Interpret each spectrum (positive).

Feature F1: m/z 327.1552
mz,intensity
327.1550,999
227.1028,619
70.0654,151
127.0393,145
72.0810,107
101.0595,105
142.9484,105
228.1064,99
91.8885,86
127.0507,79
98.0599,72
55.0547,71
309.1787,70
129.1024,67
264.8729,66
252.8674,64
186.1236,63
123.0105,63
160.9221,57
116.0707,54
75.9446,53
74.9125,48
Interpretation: Tentative composition C15H23N2O6+. Observed at 46 s.
Peak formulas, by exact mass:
55.0547 = C4H7+
70.0654 = C4H8N+
72.0810 = C4H10N+
98.0599 = C5H8NO+
101.0595 = C5H9O2+
116.0707 = C5H10NO2+
127.0393 = C6H7O3+
127.0507 = C5H7N2O2+
129.1024 = C6H13N2O+
227.1028 = C10H15N2O4+
327.1550 = C15H23N2O6+ (precursor)

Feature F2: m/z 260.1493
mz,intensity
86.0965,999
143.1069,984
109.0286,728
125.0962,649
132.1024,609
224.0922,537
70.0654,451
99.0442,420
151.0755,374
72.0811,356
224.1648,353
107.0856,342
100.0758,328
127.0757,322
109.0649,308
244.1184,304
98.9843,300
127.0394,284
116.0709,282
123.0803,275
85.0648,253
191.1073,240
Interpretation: Tentative composition C12H22NO5+. Observed at 62 s.
Peak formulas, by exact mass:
70.0654 = C4H8N+
72.0811 = C4H10N+
85.0648 = C5H9O+
86.0965 = C5H12N+
99.0442 = C5H7O2+
100.0758 = C5H10NO+
107.0856 = C8H11+
109.0286 = C6H5O2+
109.0649 = C7H9O+
116.0709 = C5H10NO2+
123.0803 = C8H11O+
125.0962 = C8H13O+
127.0394 = C6H7O3+
127.0757 = C7H11O2+
132.1024 = C6H14NO2+
143.1069 = C8H15O2+
151.0755 = C9H11O2+
244.1184 = C11H18NO5+

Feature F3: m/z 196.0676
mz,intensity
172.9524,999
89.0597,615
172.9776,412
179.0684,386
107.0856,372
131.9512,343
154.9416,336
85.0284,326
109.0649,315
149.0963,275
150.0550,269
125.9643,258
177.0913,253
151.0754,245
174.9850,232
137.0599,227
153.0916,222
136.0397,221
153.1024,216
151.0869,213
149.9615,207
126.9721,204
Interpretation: Small ions: 151.0869 C8H11N2O+, 89.0597 C4H9O2+, 85.0284 C4H5O2+. Observed at 85 s.

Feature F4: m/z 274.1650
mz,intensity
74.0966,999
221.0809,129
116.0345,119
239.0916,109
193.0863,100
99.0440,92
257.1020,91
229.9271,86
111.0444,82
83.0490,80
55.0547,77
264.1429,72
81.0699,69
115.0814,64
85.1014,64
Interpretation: The ion is C13H24NO5+. A better scan would help confirm this. Observed at 100 s.
Peak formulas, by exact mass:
55.0547 = C4H7+
74.0966 = C4H12N+
81.0699 = C6H9+
83.0490 = C5H7O+
85.1014 = C6H13+
99.0440 = C5H7O2+
111.0444 = C6H7O2+
116.0345 = C4H6NO3+
193.0863 = C11H13O3+

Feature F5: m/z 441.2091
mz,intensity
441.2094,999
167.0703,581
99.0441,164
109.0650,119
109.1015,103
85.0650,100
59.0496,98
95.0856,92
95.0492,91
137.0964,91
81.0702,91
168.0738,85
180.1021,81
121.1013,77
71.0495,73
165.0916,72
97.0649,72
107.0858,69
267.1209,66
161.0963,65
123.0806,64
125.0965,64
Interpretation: Candidate ion formulas, none certain: C26H33O4S+ (91% of fragment height); C20H34NaO9+ (91% of fragment height). Small ions: 165.0916 C10H13O2+, 137.0964 C9H13O+, 125.0965 C8H13O+, 123.0806 C8H11O+, 121.1013 C9H13+, 109.1015 C8H13+, 109.0650 C7H9O+, 107.0858 C8H11+, 99.0441 C5H7O2+, 97.0649 C6H9O+, 95.0856 C7H11+, 95.0492 C6H7O+, 85.0650 C5H9O+, 81.0702 C6H9+, 71.0495 C4H7O+, 59.0496 C3H7O+. Observed at 207 s.

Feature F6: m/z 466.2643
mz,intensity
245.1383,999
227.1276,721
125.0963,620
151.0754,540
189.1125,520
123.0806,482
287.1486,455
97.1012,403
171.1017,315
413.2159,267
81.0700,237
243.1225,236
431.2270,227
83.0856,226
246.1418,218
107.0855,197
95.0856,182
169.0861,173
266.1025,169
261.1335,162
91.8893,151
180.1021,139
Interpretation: Tentative composition C21H40NO10+. Observed at 213 s.
Peak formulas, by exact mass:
81.0700 = C6H9+
83.0856 = C6H11+
95.0856 = C7H11+
97.1012 = C7H13+
107.0855 = C8H11+
123.0806 = C8H11O+
125.0963 = C8H13O+
151.0754 = C9H11O2+
169.0861 = C9H13O3+
171.1017 = C9H15O3+
180.1021 = C10H14NO2+
189.1125 = C9H17O4+
227.1276 = C12H19O4+
243.1225 = C12H19O5+
245.1383 = C12H21O5+
261.1335 = C12H21O6+
287.1486 = C14H23O6+
431.2270 = C21H35O9+

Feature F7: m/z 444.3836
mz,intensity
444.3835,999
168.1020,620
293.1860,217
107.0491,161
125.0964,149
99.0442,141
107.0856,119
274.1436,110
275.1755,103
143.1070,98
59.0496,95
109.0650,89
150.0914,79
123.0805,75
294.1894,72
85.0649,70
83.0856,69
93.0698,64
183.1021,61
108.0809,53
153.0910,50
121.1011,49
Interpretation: Small ions: 168.1020 C9H14NO2+, 150.0914 C9H12NO+, 143.1070 C8H15O2+, 125.0964 C8H13O+, 123.0805 C8H11O+, 121.1011 C9H13+, 109.0650 C7H9O+, 108.0809 C7H10N+, 107.0856 C8H11+, 107.0491 C7H7O+, 99.0442 C5H7O2+, 93.0698 C7H9+, 85.0649 C5H9O+, 83.0856 C6H11+, 59.0496 C3H7O+. Observed at 226 s.

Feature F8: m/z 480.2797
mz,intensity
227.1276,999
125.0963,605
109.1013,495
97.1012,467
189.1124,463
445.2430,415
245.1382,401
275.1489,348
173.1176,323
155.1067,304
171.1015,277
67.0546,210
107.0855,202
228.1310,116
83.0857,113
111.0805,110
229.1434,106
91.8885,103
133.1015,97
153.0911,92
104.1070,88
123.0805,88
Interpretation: Tentative composition C22H42NO10+. Observed at 231 s.
Peak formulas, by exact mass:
67.0546 = C5H7+
83.0857 = C6H11+
97.1012 = C7H13+
107.0855 = C8H11+
109.1013 = C8H13+
111.0805 = C7H11O+
123.0805 = C8H11O+
125.0963 = C8H13O+
133.1015 = C10H13+
153.0911 = C9H13O2+
155.1067 = C9H15O2+
171.1015 = C9H15O3+
173.1176 = C9H17O3+
189.1124 = C9H17O4+
227.1276 = C12H19O4+
229.1434 = C12H21O4+
245.1382 = C12H21O5+
275.1489 = C13H23O6+
445.2430 = C22H37O9+

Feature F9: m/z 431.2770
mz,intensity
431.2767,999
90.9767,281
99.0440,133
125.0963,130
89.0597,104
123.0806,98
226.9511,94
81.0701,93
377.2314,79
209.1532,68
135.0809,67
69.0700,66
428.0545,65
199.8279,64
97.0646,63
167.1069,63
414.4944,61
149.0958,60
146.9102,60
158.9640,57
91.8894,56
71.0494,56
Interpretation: Tentative composition C24H40NaO5+. A better scan would help confirm this. Observed at 256 s.
Peak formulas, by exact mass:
69.0700 = C5H9+
71.0494 = C4H7O+
81.0701 = C6H9+
97.0646 = C6H9O+
99.0440 = C5H7O2+
123.0806 = C8H11O+
125.0963 = C8H13O+
135.0809 = C9H11O+
149.0958 = C10H13O+
167.1069 = C10H15O2+
209.1532 = C13H21O2+
431.2767 = C24H40NaO5+ (precursor)

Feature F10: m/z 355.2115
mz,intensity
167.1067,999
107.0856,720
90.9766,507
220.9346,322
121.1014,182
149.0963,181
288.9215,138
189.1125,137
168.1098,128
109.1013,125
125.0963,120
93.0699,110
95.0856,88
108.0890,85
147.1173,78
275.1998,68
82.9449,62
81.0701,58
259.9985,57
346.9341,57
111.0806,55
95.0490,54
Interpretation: Ion C19H31O6+, likely [M+H]+ of C19H30O6; structure open. Observed at 261 s.
Peak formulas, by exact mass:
81.0701 = C6H9+
93.0699 = C7H9+
95.0490 = C6H7O+
95.0856 = C7H11+
107.0856 = C8H11+
109.1013 = C8H13+
111.0806 = C7H11O+
121.1014 = C9H13+
125.0963 = C8H13O+
147.1173 = C11H15+
149.0963 = C10H13O+
167.1067 = C10H15O2+
189.1125 = C9H17O4+

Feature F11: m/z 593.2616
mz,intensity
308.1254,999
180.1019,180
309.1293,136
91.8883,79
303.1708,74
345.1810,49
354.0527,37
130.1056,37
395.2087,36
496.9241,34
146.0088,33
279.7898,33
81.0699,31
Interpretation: [2M+Na]+ of C17H19NO3, probably Piperine, O=C(C=CC=Cc1ccc2c(c1)OCO2)N1CCCCC1. Another ion of the same compound would help confirm this. Observed at 277 s.
Peak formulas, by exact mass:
180.1019 = C10H14NO2+
303.1708 = C17H23N2O3+
308.1254 = C17H19NNaO3+
345.1810 = C19H25N2O4+

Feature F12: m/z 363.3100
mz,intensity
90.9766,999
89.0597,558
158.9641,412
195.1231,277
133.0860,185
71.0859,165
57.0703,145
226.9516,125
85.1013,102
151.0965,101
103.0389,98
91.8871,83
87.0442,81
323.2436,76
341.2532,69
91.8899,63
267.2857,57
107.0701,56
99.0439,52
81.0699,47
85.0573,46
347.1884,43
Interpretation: Ion C20H43O5+, likely [M+H]+ of C20H42O5; structure open. Much of the strong signal is not assigned to this ion. Observed at 360 s.

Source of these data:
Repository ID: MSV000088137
